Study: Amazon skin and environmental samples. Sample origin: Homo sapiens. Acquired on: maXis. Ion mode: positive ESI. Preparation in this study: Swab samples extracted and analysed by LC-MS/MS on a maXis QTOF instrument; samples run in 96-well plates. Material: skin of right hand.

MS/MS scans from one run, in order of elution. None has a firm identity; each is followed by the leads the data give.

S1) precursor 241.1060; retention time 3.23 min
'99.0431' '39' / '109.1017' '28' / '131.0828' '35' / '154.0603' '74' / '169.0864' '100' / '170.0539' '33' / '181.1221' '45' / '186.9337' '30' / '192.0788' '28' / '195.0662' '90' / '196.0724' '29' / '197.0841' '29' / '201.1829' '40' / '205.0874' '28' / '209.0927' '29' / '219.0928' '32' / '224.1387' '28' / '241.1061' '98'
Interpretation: Ion formula probably C12H17O5+. This scan alone may not settle the call.

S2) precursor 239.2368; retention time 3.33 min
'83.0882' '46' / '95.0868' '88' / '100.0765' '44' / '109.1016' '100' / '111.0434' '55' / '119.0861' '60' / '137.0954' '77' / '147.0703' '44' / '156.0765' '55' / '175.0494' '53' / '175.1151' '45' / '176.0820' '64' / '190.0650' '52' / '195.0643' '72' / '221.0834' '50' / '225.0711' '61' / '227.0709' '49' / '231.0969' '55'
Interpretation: Ion formula probably C16H31O+. Much of the strong signal is not assigned to this ion.

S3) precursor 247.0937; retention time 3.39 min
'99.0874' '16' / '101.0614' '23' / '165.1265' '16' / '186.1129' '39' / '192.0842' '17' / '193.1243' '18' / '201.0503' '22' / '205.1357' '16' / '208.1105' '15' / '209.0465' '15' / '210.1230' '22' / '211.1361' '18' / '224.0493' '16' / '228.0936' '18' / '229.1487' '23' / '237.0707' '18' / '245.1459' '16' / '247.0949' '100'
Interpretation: Ion formula probably C12H16NaO4+. Another ion of the same compound would help confirm this. Much of the strong signal is not assigned to this ion.
